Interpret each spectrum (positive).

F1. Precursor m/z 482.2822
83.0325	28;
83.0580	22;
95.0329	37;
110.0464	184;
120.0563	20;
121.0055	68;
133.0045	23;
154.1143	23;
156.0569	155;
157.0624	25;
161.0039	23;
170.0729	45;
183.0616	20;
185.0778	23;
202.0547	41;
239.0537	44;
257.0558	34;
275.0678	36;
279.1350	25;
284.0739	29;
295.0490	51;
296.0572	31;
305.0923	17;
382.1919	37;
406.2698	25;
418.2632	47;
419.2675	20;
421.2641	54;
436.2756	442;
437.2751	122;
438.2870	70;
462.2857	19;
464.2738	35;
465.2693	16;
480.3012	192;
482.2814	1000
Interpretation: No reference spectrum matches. No formula scored well. Precursor loses CH2O2 to 436.2756, CH2O2 + H2O to 418.2632. Retention 3.3 min.

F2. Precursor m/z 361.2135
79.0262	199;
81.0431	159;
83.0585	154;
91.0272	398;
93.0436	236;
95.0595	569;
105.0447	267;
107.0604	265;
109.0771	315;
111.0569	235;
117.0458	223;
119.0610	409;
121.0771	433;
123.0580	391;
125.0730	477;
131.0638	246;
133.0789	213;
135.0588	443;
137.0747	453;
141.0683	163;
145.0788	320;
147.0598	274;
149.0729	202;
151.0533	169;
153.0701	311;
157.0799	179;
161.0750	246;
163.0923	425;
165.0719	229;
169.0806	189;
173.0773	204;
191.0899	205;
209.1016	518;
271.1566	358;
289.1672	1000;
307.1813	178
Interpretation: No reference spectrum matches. No formula scored well. Precursor loses 3 H2O to 307.1813. Small ions: 107.0604 C6H7N2+, 105.0447 C6H5N2+, 95.0595 C5H7N2+. Retention 3.3 min.

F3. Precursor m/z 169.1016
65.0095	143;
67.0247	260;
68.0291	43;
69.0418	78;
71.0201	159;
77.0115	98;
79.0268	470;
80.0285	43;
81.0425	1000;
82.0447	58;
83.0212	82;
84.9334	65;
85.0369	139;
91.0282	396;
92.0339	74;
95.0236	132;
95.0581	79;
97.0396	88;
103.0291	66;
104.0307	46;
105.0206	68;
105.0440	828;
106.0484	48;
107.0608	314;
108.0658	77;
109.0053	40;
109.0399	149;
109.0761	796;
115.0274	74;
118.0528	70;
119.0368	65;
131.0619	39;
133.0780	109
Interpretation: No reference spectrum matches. No formula scored well. Retention 3.3 min.

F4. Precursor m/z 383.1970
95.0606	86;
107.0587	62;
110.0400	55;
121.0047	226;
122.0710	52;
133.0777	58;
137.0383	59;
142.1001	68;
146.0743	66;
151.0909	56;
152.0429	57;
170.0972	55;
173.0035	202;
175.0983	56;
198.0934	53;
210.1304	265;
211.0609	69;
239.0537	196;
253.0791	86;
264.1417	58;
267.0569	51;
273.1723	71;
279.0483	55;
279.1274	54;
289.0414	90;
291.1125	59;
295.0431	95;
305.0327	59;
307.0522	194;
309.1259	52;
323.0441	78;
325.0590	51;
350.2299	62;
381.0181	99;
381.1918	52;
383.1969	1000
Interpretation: Best ion formula, uncertain: C22H27N2O4+. This scan alone may not settle the call. Retention 3.3 min.

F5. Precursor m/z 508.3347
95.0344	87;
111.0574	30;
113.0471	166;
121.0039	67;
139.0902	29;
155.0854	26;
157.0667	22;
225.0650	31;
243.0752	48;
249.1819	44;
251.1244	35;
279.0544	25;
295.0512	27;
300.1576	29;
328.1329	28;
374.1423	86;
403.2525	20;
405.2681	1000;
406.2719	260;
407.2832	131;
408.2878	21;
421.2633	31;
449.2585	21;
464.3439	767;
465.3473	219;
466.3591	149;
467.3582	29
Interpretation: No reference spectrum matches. No formula scored well. Precursor loses CO2 to 464.3439. Small ions: 95.0344 C3H3N4+. Retention 3.3 min.

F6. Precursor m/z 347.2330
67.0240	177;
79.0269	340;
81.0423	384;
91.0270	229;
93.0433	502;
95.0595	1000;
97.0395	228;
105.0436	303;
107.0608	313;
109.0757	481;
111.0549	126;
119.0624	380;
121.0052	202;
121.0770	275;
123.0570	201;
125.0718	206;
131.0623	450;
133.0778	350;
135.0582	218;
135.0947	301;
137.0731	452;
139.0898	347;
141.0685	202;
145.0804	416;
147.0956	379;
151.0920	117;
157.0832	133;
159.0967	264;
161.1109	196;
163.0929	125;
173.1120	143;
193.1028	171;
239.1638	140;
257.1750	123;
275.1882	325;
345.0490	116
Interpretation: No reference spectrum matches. No formula scored well. Small ions: 125.0718 C6H9N2O+, 111.0549 C5H7N2O+, 109.0757 C6H9N2+, 107.0608 C6H7N2+, 97.0395 C4H5N2O+. Retention 3.4 min.

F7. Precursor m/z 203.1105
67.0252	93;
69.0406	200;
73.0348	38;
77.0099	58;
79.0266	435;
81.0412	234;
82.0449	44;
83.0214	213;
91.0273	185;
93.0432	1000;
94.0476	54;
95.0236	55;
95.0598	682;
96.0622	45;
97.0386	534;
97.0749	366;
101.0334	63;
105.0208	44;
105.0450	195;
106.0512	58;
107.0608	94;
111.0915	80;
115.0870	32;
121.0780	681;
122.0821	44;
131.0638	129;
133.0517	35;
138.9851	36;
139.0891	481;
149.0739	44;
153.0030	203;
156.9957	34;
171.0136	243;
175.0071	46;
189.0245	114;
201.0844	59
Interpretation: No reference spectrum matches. No formula scored well. Retention 3.4 min.

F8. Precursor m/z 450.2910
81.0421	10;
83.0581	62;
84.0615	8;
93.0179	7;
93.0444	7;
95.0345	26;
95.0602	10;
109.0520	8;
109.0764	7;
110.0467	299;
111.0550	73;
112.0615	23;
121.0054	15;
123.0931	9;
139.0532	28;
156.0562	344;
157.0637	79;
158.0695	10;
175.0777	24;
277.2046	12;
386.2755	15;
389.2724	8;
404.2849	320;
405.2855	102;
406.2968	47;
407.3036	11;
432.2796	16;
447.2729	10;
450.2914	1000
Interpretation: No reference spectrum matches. No formula scored well. Precursor loses CH2O2 to 404.2849. Small ions: 111.0550 C5H7N2O+, 95.0345 C3H3N4+. Retention 3.5 min.

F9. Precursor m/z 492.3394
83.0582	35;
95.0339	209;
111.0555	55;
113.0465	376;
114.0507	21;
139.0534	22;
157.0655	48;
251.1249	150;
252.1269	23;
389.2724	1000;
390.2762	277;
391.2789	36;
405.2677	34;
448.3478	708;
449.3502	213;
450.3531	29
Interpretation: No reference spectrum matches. No formula scored well. Precursor loses CO2 to 448.3478. Small ions: 111.0555 C5H7N2O+. Retention 3.6 min.

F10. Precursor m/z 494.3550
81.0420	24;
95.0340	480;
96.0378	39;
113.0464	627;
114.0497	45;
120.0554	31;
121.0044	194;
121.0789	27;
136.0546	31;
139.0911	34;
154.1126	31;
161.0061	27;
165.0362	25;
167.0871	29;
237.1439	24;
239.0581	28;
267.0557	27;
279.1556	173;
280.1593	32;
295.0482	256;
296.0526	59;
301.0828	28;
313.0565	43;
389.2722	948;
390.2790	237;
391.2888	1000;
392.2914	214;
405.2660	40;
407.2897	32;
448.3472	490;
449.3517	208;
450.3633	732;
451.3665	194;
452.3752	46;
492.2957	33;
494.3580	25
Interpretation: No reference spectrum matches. No formula scored well. Precursor loses CO2 to 450.3633, CH2O2 to 448.3472. Retention 3.6 min.

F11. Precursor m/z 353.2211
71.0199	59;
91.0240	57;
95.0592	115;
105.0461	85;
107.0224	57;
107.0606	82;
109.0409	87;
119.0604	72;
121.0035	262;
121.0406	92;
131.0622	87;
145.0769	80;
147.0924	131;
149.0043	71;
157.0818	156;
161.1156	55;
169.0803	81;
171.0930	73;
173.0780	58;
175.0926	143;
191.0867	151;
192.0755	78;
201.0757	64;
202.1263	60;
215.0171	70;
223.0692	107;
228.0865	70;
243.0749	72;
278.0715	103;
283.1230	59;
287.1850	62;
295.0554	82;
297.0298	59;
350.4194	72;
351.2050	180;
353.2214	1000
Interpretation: Best ion formula, uncertain: C20H30N2NaO2+. This scan alone may not settle the call. Retention 3.9 min.

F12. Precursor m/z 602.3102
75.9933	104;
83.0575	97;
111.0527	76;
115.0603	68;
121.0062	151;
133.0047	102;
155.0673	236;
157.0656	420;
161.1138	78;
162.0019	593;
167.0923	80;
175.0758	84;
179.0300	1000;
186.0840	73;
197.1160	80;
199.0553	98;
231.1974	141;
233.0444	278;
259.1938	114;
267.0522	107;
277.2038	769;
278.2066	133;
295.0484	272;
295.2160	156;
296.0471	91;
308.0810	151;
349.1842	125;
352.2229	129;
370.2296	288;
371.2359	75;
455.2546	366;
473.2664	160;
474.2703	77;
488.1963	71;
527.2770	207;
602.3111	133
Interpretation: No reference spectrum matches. No formula scored well. Precursor loses C2H5NO2 to 527.2770, C5H7NO3 to 473.2664. Retention 3.9 min.

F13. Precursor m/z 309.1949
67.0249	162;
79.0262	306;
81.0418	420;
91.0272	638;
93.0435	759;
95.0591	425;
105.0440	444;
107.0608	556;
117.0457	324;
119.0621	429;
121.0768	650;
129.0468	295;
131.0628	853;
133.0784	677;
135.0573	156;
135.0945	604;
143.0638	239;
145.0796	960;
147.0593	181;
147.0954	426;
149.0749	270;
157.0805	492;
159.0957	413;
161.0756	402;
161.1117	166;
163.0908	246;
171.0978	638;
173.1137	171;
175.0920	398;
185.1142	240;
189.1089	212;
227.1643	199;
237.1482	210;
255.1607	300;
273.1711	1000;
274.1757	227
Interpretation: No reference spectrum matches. No formula scored well. Small ions: 107.0608 C6H7N2+, 105.0440 C6H5N2+. Retention 4.0 min.

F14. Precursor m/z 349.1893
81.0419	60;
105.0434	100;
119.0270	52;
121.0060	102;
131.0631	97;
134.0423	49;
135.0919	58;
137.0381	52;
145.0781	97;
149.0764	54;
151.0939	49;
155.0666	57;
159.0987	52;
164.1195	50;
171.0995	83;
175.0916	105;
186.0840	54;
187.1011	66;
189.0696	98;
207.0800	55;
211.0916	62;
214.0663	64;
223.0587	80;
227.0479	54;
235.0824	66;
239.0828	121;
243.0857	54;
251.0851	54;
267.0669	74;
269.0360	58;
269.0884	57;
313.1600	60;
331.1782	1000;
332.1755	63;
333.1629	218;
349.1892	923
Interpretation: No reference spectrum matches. No formula scored well. Precursor loses H2O to 331.1782. Small ions: 135.0919 C8H11N2+. Retention 4.0 min.

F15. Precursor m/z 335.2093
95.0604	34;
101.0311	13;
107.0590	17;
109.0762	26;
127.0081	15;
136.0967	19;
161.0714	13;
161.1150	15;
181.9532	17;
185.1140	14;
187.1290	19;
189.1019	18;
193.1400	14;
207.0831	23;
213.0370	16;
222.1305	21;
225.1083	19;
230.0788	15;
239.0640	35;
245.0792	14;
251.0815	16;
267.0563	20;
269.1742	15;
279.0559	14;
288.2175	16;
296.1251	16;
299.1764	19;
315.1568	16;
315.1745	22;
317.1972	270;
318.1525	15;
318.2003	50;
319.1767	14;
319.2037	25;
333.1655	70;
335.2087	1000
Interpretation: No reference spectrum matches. Formula candidates: C17H27N4O3+ (score 0.33, explains 33%). Precursor loses H2O to 317.1972. Small ions: 136.0967 C5H14NO3+, 109.0762 C6H9N2+, 95.0604 C5H7N2+. Retention 4.0 min.

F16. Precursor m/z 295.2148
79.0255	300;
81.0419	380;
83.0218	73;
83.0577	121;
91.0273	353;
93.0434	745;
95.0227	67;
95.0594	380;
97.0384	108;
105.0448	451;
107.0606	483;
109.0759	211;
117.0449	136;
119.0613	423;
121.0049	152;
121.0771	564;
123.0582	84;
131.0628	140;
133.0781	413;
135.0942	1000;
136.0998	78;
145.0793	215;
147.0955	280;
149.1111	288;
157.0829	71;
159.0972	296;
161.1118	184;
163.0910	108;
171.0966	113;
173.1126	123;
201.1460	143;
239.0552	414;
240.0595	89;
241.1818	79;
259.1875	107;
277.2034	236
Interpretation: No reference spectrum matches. No formula scored well. Precursor loses H2O to 277.2034. Small ions: 117.0449 C7H5N2+, 109.0759 C6H9N2+, 107.0606 C6H7N2+, 105.0448 C6H5N2+. Retention 4.0 min.

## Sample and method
Organism: Scutiger ellisii
MS platform: impact HD
Study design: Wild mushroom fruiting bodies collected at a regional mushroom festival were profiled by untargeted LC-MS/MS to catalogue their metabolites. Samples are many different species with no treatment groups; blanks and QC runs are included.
This injection: setting: wild collected, mushroom festival, rural; material: mushroom fruiting body tissue; extract: methanol
Dataset: Mount Pisgah Mushrooms 2019 Samples
